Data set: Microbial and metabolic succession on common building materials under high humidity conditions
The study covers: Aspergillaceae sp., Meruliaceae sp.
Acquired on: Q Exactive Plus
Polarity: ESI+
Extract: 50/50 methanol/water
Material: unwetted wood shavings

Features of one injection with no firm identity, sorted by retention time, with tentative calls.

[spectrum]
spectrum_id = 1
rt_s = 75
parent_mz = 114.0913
53.019   67
59.049   53 = C3H7O+
62.024   400
67.054   175 = C5H7+
69.070   1058 = C5H9+
70.065   470 = C4H8N+
71.029   371
72.081   104 = C4H10N+
72.937   1309
73.065   208 = C4H9O+
79.054   756 = C6H7+
82.014   563
90.947   56
96.081   490 = C6H10N+
97.065   395 = C6H9O+
114.091   10000 = C6H12NO+ precursor
Assignment: Composition C6H12NO+; not identified further.
Ranked candidates: Aminocaproic acid, NCCCCCC(=O)O as [M+H-H2O]+, p=0.25 | Caprolactam, OC1=NCCCCC1 as [M+H]+, p=0.12 | other, p=0.63

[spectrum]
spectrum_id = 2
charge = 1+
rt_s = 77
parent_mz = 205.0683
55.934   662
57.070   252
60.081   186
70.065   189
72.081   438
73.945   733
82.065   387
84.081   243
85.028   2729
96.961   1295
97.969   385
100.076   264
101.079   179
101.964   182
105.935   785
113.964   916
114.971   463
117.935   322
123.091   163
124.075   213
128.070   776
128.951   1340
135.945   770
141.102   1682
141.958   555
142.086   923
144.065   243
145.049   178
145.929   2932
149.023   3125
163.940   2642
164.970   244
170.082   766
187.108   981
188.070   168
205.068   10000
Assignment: Tentative composition C6H14NaO6+. Much of the strong signal is not assigned to this ion.

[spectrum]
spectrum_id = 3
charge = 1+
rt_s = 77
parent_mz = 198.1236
60.081   2646 = C3H10N+
69.070   945 = C5H9+
85.028   1110 = C4H5O2+
87.044   437 = C4H7O2+
95.060   10000 = C5H7N2+
109.065   717 = C7H9O+
110.071   420 = C5H8N3+
111.044   414 = C6H7O2+
111.117   464 = C8H15+
112.039   456 = C5H6NO2+
127.039   419
137.059   1644 = C8H9O2+
139.039   4978
140.047   783
151.039   558
151.063   865
152.071   710 = C8H10NO2+
154.134   7554 = C8H16N3+
155.137   361
157.083   400
179.090   377
180.066   494
181.049   1235
198.126   1589
Assignment: Tentatively Hercynine, C[N+](C)(C)C(Cc1cnc[nH]1)C(=O)[O-] (C9H15N3O2, [M+H]+).
Ranked candidates for C9H15N3O2 [M+H]+: Hercynine, C[N+](C)(C)C(Cc1cnc[nH]1)C(=O)[O-], p=0.52 | other, p=0.48

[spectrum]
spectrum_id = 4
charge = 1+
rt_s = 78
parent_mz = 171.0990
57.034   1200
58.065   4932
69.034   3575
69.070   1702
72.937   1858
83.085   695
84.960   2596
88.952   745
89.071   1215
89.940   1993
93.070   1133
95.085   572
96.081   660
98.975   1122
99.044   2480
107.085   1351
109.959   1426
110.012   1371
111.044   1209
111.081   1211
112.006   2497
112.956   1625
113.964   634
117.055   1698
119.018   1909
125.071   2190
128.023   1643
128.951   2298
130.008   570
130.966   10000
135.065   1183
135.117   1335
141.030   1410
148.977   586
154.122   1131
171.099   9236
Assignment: Tentative composition C7H16NaO3+. Another ion of the same compound would help confirm this. Much of the strong signal is not assigned to this ion.

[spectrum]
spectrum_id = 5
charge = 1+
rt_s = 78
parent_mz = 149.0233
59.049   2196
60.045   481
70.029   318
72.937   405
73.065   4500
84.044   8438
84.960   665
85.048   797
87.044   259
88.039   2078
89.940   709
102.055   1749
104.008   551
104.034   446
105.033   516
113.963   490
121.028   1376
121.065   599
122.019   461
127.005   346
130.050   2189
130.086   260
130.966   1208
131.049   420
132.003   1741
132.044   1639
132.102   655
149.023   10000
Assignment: Tentative composition C8H5O3+. Much of the strong signal is not assigned to this ion.

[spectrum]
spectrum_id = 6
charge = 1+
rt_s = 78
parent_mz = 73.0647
52.954   719
55.054   4718 = C4H7+
56.050   1712
59.128   880
73.065   10000 = C4H9O+ precursor
Assignment: Likely formula C4H8O ([M+H]+, ion C4H9O+). Likely class: Organooxygen compounds.
Ranked candidates for C4H8O [M+H]+: 2-methylpropanal, CC(C)C=O, p=0.38 | Butanone, CCC(C)=O, p=0.13 | Butanal, CCCC=O, p=0.10 | other, p=0.39

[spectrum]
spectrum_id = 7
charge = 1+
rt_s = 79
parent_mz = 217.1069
55.054   503 = C4H7+
69.070   1354 = C5H9+
70.065   395
83.049   2524 = C5H7O+
85.028   969 = C4H5O2+
89.060   468 = C4H9O2+
101.060   1274 = C5H9O2+
104.009   460
111.044   4417 = C6H7O2+
111.117   797 = C8H15+
122.019   687
131.001   710
136.076   900
151.062   1866
153.102   538
154.086   574
155.070   10000 = C8H11O3+
156.074   764
170.071   706
173.081   8569 = C8H13O4+
174.085   457
182.081   986
199.095   475
200.091   6118
217.106   7129 = C10H17O5+ precursor
Assignment: [M+H]+ of C10H16O5; a weak lead is Lactone G (AA-DEG), O=C1CCCCC(=O)OCCOCCO1 or something close to it.
Ranked candidates: Lactone G (AA-DEG), O=C1CCCCC(=O)OCCOCCO1 as [M+H]+, p=0.31 | bis(2-hydroxyethyl) hexanedioate, O=C(CCCCC(=O)OCCO)OCCO as [M+H-H2O]+, p=0.07 | 6-[2-(2-hydroxyethoxy)ethoxy]-6-oxohexanoic acid, O=C(O)CCCCC(=O)OCCOCCO as [M+H-H2O]+, p=0.06 | other, p=0.56

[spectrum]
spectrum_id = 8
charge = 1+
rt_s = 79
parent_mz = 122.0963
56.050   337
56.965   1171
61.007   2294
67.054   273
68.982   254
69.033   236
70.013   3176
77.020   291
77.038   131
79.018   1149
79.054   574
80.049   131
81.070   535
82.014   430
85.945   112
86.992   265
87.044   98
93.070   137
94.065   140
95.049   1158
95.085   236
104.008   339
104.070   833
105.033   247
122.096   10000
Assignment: Tentative composition C8H12N+. This spectrum alone may not be enough to confirm it.
